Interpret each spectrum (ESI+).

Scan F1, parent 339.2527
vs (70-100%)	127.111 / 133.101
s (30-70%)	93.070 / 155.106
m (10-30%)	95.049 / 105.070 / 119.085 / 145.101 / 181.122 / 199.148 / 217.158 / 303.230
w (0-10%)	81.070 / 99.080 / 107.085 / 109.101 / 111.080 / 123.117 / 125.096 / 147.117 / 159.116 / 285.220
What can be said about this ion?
Likely formula C20H34O4 ([M+H]+, ion C20H35O4+). Estimated probability 0.77. Eluted at 540 s.
Peaks: 81.070 = C6H9+; 93.070 = C7H9+; 95.049 = C6H7O+; 99.080 = C6H11O+; 105.070 = C8H9+; 107.085 = C8H11+; 109.101 = C8H13+; 111.080 = C7H11O+; 119.085 = C9H11+; 123.117 = C9H15+; 125.096 = C8H13O+; 127.111 = C8H15O+; 147.117 = C11H15+; 155.106 = C9H15O2+; 159.116 = C12H15+; 181.122 = C11H17O2+; 285.220 = C20H29O+; 303.230 = C20H31O2+

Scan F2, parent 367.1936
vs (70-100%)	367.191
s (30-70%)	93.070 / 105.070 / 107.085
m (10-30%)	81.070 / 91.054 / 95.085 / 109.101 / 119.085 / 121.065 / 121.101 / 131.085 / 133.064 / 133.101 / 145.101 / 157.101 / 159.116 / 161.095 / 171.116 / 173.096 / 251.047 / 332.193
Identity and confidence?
Tentative formulas, best first: C20H31O4S+, score 0.77. Assuming C20H31O4S+: fragment formulas: 173.096 C12H13O+, 171.116 C13H15+, 161.095 C11H13O+, 159.116 C12H15+, 157.101 C12H13+, 133.064 C9H9O+, 131.085 C10H11+, 121.065 C8H9O+, 119.085 C9H11+, 109.101 C8H13+, 107.085 C8H11+, 105.070 C8H9+, 95.085 C7H11+, 93.070 C7H9+, 91.054 C7H7+, 81.070 C6H9+. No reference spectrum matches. Eluted at 542 s.

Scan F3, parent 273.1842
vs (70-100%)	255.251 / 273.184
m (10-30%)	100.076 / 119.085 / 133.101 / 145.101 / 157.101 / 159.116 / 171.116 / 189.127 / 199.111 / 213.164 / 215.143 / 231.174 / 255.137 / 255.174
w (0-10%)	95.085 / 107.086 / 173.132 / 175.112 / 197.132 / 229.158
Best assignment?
Tentative composition C18H25O2+. Estimated probability 0.65. Eluted at 544 s.
Peaks: 95.085 = C7H11+; 107.086 = C8H11+; 119.085 = C9H11+; 157.101 = C12H13+; 159.116 = C12H15+; 171.116 = C13H15+; 173.132 = C13H17+; 175.112 = C12H15O+; 189.127 = C13H17O+; 197.132 = C15H17+; 199.111 = C14H15O+; 213.164 = C16H21+; 215.143 = C15H19O+; 229.158 = C16H21O+; 231.174 = C16H23O+; 255.174 = C18H23O+; 273.184 = C18H25O2+ precursor

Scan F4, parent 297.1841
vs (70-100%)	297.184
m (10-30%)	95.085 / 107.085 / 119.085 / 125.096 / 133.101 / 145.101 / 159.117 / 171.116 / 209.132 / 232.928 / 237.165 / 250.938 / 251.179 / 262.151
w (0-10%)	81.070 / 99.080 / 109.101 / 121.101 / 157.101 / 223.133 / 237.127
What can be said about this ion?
Ion formula C20H25O2+; adduct and structure open. Estimated probability 0.98. Eluted at 545 s.
Peaks: 81.070 = C6H9+; 95.085 = C7H11+; 99.080 = C6H11O+; 107.085 = C8H11+; 109.101 = C8H13+; 119.085 = C9H11+; 125.096 = C8H13O+; 157.101 = C12H13+; 159.117 = C12H15+; 171.116 = C13H15+; 209.132 = C16H17+; 237.127 = C17H17O+; 251.179 = C19H23+; 297.184 = C20H25O2+ precursor

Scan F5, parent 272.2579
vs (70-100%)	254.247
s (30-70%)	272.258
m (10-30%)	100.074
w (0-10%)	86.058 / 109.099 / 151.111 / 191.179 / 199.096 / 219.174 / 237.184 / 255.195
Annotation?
Likely formula C16H33NO2 ([M+H]+, ion C16H34NO2+). This scan alone may not settle the call. Estimated probability 0.91. Eluted at 546 s.
Peaks: 254.247 = C16H32NO+; 272.258 = C16H34NO2+ precursor

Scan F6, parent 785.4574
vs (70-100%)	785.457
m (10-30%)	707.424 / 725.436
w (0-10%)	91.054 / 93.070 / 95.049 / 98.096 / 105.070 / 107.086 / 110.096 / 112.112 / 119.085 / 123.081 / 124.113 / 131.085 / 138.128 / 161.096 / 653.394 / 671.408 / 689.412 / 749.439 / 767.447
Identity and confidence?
Mass differences fit H2O to 767.447, C2H4O2 to 725.436. By mass alone: 112.112 C7H14N+, 110.096 C7H12N+. No formula scored well. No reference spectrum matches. Eluted at 548 s.

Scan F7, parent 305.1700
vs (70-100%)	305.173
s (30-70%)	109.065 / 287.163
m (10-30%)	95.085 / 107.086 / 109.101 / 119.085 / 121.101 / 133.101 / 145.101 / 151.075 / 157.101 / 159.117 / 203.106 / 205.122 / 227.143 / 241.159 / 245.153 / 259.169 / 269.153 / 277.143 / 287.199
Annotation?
By mass alone: 159.117 C12H15+, 119.085 C9H11+, 109.101 C8H13+, 109.065 C7H9O+, 107.086 C8H11+, 95.085 C7H11+. No formula scored well. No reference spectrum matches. Eluted at 550 s.

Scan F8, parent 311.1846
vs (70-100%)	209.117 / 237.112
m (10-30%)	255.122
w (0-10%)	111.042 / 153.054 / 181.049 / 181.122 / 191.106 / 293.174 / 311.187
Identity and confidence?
Likely formula C17H26O5 ([M+H]+, ion C17H27O5+). Estimated probability 0.83. Eluted at 551 s.
Peaks: 153.054 = C8H9O3+; 181.049 = C9H9O4+; 191.106 = C12H15O2+; 209.117 = C12H17O3+; 237.112 = C13H17O4+; 255.122 = C13H19O5+; 293.174 = C17H25O4+; 311.187 = C17H27O5+ precursor

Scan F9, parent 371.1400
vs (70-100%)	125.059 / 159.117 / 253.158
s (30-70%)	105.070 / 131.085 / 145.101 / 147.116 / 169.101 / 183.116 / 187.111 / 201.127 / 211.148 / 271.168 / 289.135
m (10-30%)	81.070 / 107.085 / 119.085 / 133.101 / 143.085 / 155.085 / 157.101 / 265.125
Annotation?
By mass alone: 169.101 C13H13+, 159.117 C12H15+, 157.101 C12H13+, 155.085 C12H11+, 147.116 C11H15+, 143.085 C11H11+, 131.085 C10H11+, 125.059 C7H9O2+, 119.085 C9H11+, 107.085 C8H11+, 105.070 C8H9+, 81.070 C6H9+. Tentative formulas, best first: C22H24ClO3+, score 0.22. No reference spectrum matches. Eluted at 552 s.

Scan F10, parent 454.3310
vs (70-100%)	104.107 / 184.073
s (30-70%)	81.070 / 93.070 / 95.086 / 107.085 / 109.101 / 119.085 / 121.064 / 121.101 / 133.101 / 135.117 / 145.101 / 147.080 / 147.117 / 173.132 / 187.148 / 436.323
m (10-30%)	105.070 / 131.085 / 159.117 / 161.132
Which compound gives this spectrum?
By mass alone: 173.132 C13H17+, 161.132 C12H17+, 159.117 C12H15+, 147.117 C11H15+, 135.117 C10H15+, 131.085 C10H11+, 121.064 C8H9O+, 119.085 C9H11+, 109.101 C8H13+, 107.085 C8H11+, 105.070 C8H9+, 104.107 C5H14NO+, 95.086 C7H11+, 93.070 C7H9+, 81.070 C6H9+. No formula scored well. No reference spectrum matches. Eluted at 558 s.

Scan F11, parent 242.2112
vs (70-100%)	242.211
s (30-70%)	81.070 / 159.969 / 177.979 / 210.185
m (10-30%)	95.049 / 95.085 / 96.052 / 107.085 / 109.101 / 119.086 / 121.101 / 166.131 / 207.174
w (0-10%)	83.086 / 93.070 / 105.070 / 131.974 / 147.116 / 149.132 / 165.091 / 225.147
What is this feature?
Likely formula C14H27NO2 ([M+H]+, ion C14H28NO2+). Estimated probability 0.77. Eluted at 560 s.
Chance of each structure for C14H27NO2 [M+H]+: methyl (Z)-13-aminotridec-8-enoate, COC(=O)CCCCCCC=CCCCCN: 0.44; methyl 2-[1-(aminomethyl)-4-tert-butylcyclohexyl]acetate, COC(=O)CC1(CN)CCC(C(C)(C)C)CC1: 0.05; none of these: 0.51
Peaks: 81.070 = C6H9+; 83.086 = C6H11+; 93.070 = C7H9+; 95.049 = C6H7O+; 95.085 = C7H11+; 105.070 = C8H9+; 107.085 = C8H11+; 109.101 = C8H13+; 119.086 = C9H11+; 147.116 = C11H15+; 149.132 = C11H17+; 207.174 = C14H23O+; 210.185 = C13H24NO+; 242.211 = C14H28NO2+ precursor

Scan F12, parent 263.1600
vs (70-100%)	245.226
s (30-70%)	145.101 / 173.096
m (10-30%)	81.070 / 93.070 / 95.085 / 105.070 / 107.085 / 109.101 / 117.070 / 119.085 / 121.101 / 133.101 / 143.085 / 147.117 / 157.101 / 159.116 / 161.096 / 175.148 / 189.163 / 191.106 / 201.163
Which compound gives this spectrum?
By mass alone: 109.101 C8H13+, 107.085 C8H11+, 95.085 C7H11+, 93.070 C7H9+, 81.070 C6H9+. No formula scored well. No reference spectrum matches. Eluted at 561 s.

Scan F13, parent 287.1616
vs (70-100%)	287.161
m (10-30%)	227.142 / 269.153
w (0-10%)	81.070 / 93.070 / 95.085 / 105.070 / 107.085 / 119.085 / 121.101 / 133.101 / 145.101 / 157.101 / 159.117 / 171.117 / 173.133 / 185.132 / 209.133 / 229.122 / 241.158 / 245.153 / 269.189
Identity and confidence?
Likely formula C16H24O3 ([M+Na]+, ion C16H24NaO3+). Estimated probability 0.85. Eluted at 561 s.
Peaks: 81.070 = C6H9+; 93.070 = C7H9+; 95.085 = C7H11+; 105.070 = C8H9+; 107.085 = C8H11+; 119.085 = C9H11+; 157.101 = C12H13+; 159.117 = C12H15+; 171.117 = C13H15+; 173.133 = C13H17+; 185.132 = C14H17+; 209.133 = C16H17+; 227.142 = C16H19O+; 245.153 = C16H21O2+; 287.161 = C16H24NaO3+ precursor

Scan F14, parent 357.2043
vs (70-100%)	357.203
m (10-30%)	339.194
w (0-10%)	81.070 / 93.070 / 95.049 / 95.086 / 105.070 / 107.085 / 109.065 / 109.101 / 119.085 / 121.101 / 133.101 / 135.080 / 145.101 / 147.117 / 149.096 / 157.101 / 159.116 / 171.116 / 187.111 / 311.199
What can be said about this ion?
Likely formula C20H30O4 ([M+Na]+, ion C20H30NaO4+). This scan alone may not settle the call. Estimated probability 0.72. Eluted at 565 s.
Peaks: 81.070 = C6H9+; 93.070 = C7H9+; 95.049 = C6H7O+; 95.086 = C7H11+; 105.070 = C8H9+; 107.085 = C8H11+; 109.065 = C7H9O+; 109.101 = C8H13+; 119.085 = C9H11+; 135.080 = C9H11O+; 147.117 = C11H15+; 149.096 = C10H13O+; 157.101 = C12H13+; 159.116 = C12H15+; 171.116 = C13H15+; 187.111 = C13H15O+; 311.199 = C19H28NaO2+; 357.203 = C20H30NaO4+ precursor

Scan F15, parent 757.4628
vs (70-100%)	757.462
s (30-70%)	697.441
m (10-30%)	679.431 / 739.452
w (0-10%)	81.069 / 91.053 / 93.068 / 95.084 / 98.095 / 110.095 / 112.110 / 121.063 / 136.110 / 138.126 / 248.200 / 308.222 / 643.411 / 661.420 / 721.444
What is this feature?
Likely formula C42H64N2O10 ([M+H]+, ion C42H65N2O10+). Estimated probability 0.73. Eluted at 565 s.
Chance of each structure for C42H64N2O10 [M+H]+: CNCCNCC1(O)C2OC(=O)C=C2C2C(CC3(O)C2(C)CCC2C3(O)CC3CC(C(C)C4CCCC4)CCC4C(O)CCC2(C=O)C34OC(C)=O)C1O (in silico): 0.05; CNCCNCC1(O)C2OC(=O)C=C2C2C(CC3(OC(C)=O)C2(C)CCC2C3(O)CC3CC(C(C)C4CCCC4)CCC4C(O)CCC2(C=O)C34O)C1O (in silico): 0.03; CNCCNCC1(O)C2OC(=O)C=C2C2C(CC3(O)C2(C)CCC2C3(O)CC3CC(C(C)C4CCCC4)CCC4C(OC(C)=O)CCC2(C=O)C34O)C1O (in silico): 0.03; none of these: 0.89
Peaks: 248.200 = C16H26NO+; 643.411 = C40H55N2O5+; 661.420 = C40H57N2O6+; 679.431 = C40H59N2O7+; 697.441 = C40H61N2O8+; 721.444 = C42H61N2O8+; 739.452 = C42H63N2O9+; 757.462 = C42H65N2O10+ precursor

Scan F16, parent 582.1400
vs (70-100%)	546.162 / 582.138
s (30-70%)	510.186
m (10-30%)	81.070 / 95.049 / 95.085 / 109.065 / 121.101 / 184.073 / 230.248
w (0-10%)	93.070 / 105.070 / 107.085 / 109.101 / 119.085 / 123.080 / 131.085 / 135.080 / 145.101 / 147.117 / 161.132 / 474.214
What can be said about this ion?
Mass differences fit HCl to 546.162. By mass alone: 161.132 C12H17+, 147.117 C11H15+, 131.085 C10H11+, 123.080 C8H11O+, 119.085 C9H11+, 109.101 C8H13+, 109.065 C7H9O+, 107.085 C8H11+, 105.070 C8H9+, 95.085 C7H11+, 95.049 C6H7O+, 93.070 C7H9+, 81.070 C6H9+. No formula scored well. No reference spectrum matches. Eluted at 567 s.

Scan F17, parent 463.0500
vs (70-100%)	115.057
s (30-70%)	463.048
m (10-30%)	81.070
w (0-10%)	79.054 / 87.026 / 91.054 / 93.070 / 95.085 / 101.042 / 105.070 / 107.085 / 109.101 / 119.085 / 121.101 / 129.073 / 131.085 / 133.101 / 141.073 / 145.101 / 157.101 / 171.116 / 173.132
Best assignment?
By mass alone: 173.132 C13H17+, 131.085 C10H11+, 105.070 C8H9+, 95.085 C7H11+, 91.054 C7H7+, 81.070 C6H9+, 79.054 C6H7+. No formula scored well. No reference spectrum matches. Eluted at 568 s.

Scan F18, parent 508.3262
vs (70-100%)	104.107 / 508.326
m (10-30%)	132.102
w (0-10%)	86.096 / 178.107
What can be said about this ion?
[M+H]+ of C28H45NO7; probably CCC=CCC=CCC=CCC=CCC=CCC(=O)OCC(O)COC(OCC[N+](C)(C)C)C(=O)[O-] or a near isomer. Estimated probability 0.71. Eluted at 569 s.
Chance of each structure for C28H45NO7 [M+H]+: CCC=CCC=CCC=CCC=CCC=CCC(=O)OCC(O)COC(OCC[N+](C)(C)C)C(=O)[O-]: 0.71; none of these: 0.29
Peaks: 86.096 = C5H12N+; 104.107 = C5H14NO+; 132.102 = C6H14NO2+; 178.107 = C7H16NO4+; 508.326 = C28H46NO7+ precursor

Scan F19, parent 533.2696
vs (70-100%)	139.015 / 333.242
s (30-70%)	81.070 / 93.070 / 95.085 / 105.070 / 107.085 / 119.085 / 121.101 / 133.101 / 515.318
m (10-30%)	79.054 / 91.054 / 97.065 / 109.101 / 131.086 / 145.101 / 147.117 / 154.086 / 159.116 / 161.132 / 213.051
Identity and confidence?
By mass alone: 161.132 C12H17+, 159.116 C12H15+, 154.086 C8H12NO2+, 147.117 C11H15+, 131.086 C10H11+, 119.085 C9H11+, 109.101 C8H13+, 107.085 C8H11+, 105.070 C8H9+, 97.065 C6H9O+, 95.085 C7H11+, 93.070 C7H9+, 91.054 C7H7+, 81.070 C6H9+, 79.054 C6H7+. No formula scored well. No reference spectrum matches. Eluted at 570 s.

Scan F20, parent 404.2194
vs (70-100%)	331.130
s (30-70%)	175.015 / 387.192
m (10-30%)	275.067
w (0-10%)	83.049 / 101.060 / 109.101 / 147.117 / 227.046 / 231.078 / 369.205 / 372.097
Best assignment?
Likely metal adduct ion. Estimated probability 0.57. Eluted at 572 s.

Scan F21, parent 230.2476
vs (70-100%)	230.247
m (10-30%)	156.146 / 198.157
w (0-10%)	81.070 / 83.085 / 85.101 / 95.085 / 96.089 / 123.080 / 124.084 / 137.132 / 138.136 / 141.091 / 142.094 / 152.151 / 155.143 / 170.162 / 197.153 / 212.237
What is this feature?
Tentative composition C14H32NO+. The call may need more than this one scan. Eluted at 572 s.

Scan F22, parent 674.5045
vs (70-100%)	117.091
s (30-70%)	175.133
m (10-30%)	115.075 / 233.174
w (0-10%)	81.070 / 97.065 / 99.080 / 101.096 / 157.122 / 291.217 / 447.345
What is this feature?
Likely PPG (11), CC(O)COC(C)COC(C)COC(C)COC(C)COC(C)COC(C)COC(C)COC(C)COC(C)COC(C)CO (C33H68O12, [M+NH4]+). Class: Organooxygen compounds. Estimated probability 0.71. Eluted at 573 s.
Chance of each structure for C33H68O12 [M+NH4]+: PPG (11), CC(O)COC(C)COC(C)COC(C)COC(C)COC(C)COC(C)COC(C)COC(C)COC(C)COC(C)CO: 0.71; none of these: 0.29
Peaks: 99.080 = C6H11O+; 101.096 = C6H13O+; 115.075 = C6H11O2+; 117.091 = C6H13O2+; 175.133 = C9H19O3+; 233.174 = C12H25O4+
